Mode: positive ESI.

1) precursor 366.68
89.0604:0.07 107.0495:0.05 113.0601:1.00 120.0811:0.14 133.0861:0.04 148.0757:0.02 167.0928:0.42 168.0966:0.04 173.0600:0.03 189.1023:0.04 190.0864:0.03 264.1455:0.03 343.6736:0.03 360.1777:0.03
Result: Fragments with one fitting formula: 120.0811 C8H10N+, 113.0601 C6H9O2+, 107.0495 C7H7O+, 89.0604 C4H9O2+. tR 5.0 min.

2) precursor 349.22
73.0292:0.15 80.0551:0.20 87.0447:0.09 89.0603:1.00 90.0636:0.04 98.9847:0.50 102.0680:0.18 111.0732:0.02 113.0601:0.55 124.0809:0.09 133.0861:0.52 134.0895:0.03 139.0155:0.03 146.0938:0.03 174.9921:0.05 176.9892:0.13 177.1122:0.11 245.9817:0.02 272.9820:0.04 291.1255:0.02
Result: Fragments with one fitting formula: 113.0601 C6H9O2+, 89.0603 C4H9O2+, 87.0447 C4H7O2+, 73.0292 C3H5O2+. Possible markers: 89.0603 (polyethylene glycol unit). tR 5.0 min.

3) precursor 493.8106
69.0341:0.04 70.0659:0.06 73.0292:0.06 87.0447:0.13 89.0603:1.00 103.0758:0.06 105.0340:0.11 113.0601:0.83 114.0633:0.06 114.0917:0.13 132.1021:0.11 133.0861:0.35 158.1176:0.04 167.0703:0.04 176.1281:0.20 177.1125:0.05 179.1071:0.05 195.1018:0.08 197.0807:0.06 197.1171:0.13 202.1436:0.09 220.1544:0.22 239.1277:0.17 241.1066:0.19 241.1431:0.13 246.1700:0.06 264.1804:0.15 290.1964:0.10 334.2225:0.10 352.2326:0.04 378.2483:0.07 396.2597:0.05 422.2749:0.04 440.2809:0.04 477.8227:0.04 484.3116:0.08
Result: Fragments with one fitting formula: 132.1021 C6H14NO2+, 114.0917 C6H12NO+, 113.0601 C6H9O2+, 103.0758 C5H11O2+, 89.0603 C4H9O2+, 87.0447 C4H7O2+, 73.0292 C3H5O2+, 70.0659 C4H8N+. Possible markers: 89.0603 (polyethylene glycol unit). tR 5.0 min.

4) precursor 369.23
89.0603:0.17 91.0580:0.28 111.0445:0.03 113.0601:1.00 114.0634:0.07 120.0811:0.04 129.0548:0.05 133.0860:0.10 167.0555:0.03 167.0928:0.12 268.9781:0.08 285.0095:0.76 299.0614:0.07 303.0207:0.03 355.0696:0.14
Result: Reads as metal adduct ion. tR 5.1 min.

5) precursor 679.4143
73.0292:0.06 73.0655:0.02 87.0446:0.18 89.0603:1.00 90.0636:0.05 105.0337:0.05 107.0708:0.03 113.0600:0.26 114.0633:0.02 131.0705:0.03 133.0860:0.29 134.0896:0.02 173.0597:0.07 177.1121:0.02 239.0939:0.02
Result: Fragments with one fitting formula: 113.0600 C6H9O2+, 89.0603 C4H9O2+, 87.0446 C4H7O2+, 73.0292 C3H5O2+. Possible markers: 89.0603 (polyethylene glycol unit). tR 5.1 min.

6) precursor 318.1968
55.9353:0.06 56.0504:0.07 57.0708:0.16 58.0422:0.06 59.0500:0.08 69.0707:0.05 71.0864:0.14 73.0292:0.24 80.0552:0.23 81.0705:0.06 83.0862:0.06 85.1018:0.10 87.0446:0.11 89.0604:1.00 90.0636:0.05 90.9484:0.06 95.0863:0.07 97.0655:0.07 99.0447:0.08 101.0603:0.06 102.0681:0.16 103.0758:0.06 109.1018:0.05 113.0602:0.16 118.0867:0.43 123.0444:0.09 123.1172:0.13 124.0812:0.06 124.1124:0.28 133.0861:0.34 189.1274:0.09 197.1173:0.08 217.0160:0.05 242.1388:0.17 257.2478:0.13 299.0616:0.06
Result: Fragments with one fitting formula: 124.1124 C8H14N+, 123.1172 C9H15+, 118.0867 C5H12NO2+, 113.0602 C6H9O2+, 103.0758 C5H11O2+, 101.0603 C5H9O2+, 99.0447 C5H7O2+, 97.0655 C6H9O+, 95.0863 C7H11+, 89.0604 C4H9O2+, 87.0446 C4H7O2+, 85.1018 C6H13+, 83.0862 C6H11+, 81.0705 C6H9+, 73.0292 C3H5O2+, 71.0864 C5H11+, 69.0707 C5H9+. Possible markers: 89.0604 (polyethylene glycol unit). tR 5.0 min.

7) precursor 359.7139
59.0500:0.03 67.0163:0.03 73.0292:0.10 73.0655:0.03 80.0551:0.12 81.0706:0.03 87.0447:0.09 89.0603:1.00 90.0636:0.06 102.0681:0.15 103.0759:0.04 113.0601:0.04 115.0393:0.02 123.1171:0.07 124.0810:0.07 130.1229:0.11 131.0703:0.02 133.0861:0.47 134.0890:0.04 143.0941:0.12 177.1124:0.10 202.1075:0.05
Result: Fragments with one fitting formula: 130.1229 C7H16NO+, 123.1171 C9H15+, 89.0603 C4H9O2+, 87.0447 C4H7O2+, 73.0292 C3H5O2+. Possible markers: 89.0603 (polyethylene glycol unit). tR 5.1 min.

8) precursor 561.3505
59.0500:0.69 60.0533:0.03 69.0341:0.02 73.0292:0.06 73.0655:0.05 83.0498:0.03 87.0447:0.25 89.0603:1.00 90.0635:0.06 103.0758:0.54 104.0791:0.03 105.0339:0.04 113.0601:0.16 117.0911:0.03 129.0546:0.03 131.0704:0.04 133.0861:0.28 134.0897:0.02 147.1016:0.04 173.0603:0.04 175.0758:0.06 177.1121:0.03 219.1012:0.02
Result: Fragments with one fitting formula: 113.0601 C6H9O2+, 103.0758 C5H11O2+, 89.0603 C4H9O2+, 87.0447 C4H7O2+, 73.0292 C3H5O2+, 59.0500 C3H7O+. Possible markers: 89.0603 (polyethylene glycol unit). tR 5.1 min.

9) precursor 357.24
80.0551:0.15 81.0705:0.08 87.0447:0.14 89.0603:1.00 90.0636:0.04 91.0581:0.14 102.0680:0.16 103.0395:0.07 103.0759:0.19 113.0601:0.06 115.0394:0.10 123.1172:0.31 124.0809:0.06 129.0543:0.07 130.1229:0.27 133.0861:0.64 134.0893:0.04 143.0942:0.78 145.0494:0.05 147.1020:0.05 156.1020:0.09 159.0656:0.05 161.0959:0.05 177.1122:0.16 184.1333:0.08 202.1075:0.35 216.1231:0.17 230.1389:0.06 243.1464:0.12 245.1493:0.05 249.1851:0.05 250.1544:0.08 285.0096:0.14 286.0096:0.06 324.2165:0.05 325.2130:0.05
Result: Fragments with one fitting formula: 147.1020 C7H15O3+, 130.1229 C7H16NO+, 123.1172 C9H15+, 115.0394 C5H7O3+, 113.0601 C6H9O2+, 103.0759 C5H11O2+, 103.0395 C4H7O3+, 89.0603 C4H9O2+, 87.0447 C4H7O2+, 81.0705 C6H9+. Possible markers: 89.0603 (polyethylene glycol unit). tR 5.0 min.

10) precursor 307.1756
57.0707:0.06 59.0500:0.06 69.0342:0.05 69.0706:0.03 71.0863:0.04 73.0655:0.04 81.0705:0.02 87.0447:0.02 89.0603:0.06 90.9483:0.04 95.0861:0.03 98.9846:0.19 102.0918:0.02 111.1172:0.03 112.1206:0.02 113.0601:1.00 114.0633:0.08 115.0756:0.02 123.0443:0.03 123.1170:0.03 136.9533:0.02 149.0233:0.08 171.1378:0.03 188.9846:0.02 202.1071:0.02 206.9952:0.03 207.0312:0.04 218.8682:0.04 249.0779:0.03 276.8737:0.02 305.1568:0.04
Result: Fragments with one fitting formula: 113.0601 C6H9O2+, 89.0603 C4H9O2+, 69.0342 C4H5O+, 59.0500 C3H7O+. tR 5.1 min.

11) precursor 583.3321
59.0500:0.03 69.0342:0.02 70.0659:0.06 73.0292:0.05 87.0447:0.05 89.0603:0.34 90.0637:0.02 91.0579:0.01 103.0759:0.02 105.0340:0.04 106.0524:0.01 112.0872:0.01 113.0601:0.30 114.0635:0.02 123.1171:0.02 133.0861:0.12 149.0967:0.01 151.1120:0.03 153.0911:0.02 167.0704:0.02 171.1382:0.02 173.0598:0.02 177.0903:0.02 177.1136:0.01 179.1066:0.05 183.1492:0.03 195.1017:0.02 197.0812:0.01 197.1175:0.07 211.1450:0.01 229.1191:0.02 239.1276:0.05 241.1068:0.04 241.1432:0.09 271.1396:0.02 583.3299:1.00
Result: Fragments with one fitting formula: 151.1120 C10H15O+, 123.1171 C9H15+, 113.0601 C6H9O2+, 103.0759 C5H11O2+, 89.0603 C4H9O2+, 87.0447 C4H7O2+, 73.0292 C3H5O2+, 70.0659 C4H8N+, 69.0342 C4H5O+, 59.0500 C3H7O+. Possible markers: 89.0603 (polyethylene glycol unit), 70.0659 (proline immonium). tR 5.0 min.

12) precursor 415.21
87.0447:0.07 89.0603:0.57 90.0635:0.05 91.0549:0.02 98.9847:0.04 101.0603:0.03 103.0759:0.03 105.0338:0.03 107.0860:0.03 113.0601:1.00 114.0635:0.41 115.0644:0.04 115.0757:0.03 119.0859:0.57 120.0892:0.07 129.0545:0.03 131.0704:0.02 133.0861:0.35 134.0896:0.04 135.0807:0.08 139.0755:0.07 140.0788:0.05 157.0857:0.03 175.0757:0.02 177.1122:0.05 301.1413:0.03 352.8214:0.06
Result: Fragments with one fitting formula: 135.0807 C9H11O+, 119.0859 C9H11+, 113.0601 C6H9O2+, 89.0603 C4H9O2+, 87.0447 C4H7O2+. Possible markers: 89.0603 (polyethylene glycol unit). tR 5.1 min.

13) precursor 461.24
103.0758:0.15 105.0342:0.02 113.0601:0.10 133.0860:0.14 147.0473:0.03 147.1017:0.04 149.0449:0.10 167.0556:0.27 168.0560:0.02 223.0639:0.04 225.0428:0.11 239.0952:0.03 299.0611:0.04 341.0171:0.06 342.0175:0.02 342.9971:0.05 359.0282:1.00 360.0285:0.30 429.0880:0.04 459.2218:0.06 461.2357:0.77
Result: Reads as siloxane background ion. tR 5.1 min.

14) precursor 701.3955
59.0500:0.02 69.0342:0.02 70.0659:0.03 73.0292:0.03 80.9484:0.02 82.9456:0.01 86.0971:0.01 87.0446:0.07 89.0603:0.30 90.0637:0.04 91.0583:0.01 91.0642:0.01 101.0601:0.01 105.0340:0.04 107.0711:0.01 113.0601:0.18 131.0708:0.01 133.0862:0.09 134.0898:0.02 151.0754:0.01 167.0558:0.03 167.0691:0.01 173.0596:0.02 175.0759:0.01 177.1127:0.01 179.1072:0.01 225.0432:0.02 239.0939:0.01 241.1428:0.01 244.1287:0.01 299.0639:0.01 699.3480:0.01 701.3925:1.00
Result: Fragments with one fitting formula: 113.0601 C6H9O2+, 89.0603 C4H9O2+, 87.0446 C4H7O2+, 73.0292 C3H5O2+, 70.0659 C4H8N+, 69.0342 C4H5O+, 59.0500 C3H7O+. Possible markers: 89.0603 (polyethylene glycol unit). tR 5.1 min.

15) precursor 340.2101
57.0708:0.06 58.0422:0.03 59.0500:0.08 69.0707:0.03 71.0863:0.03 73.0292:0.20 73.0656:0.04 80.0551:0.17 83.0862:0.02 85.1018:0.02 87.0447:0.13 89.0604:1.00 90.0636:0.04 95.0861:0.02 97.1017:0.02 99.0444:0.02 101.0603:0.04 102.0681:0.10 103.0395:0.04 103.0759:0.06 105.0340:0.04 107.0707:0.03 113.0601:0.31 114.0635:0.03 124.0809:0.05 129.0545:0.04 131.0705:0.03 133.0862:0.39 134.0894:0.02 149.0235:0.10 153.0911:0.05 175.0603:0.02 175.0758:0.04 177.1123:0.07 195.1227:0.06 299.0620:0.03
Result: Fragments with one fitting formula: 113.0601 C6H9O2+, 103.0759 C5H11O2+, 89.0604 C4H9O2+, 87.0447 C4H7O2+, 73.0292 C3H5O2+, 59.0500 C3H7O+. Possible markers: 89.0604 (polyethylene glycol unit). tR 5.0 min.

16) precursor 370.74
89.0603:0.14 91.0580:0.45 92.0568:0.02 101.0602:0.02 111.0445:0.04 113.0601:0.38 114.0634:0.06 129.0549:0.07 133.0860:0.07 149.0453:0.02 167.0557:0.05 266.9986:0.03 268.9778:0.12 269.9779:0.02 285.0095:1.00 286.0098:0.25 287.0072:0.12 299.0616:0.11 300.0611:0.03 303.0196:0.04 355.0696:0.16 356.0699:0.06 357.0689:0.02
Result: Fragments with one fitting formula: 129.0549 C6H9O3+, 113.0601 C6H9O2+, 89.0603 C4H9O2+. tR 5.1 min.

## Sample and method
Organism: Entotheonella (enriched from Theonella swinhoei)
MS platform: Q Exactive
Data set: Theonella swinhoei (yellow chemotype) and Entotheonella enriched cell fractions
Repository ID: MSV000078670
